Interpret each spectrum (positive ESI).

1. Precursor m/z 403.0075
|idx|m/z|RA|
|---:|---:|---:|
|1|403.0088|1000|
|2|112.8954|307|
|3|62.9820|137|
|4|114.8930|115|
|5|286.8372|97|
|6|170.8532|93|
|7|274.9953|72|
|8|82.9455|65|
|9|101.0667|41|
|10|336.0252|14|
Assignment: Likely inorganic or metal-containing ion. RT = 1.0 min

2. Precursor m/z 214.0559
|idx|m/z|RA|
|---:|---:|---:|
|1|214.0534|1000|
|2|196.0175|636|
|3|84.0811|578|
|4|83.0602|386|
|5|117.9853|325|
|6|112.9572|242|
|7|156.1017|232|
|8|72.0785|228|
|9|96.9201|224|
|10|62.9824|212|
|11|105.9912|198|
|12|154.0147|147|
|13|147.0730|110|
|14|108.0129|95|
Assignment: No confident match or formula. RT = 1.4 min

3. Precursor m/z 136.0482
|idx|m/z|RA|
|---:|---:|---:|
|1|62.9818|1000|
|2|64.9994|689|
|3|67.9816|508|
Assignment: Tentative composition C4H7N3NaO+. Some main peaks are unassigned, so the spectrum may be mixed. RT = 1.3 min

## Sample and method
Sample origin: Homo sapiens
MS platform: 6545 Q-TOF LC/MS
Data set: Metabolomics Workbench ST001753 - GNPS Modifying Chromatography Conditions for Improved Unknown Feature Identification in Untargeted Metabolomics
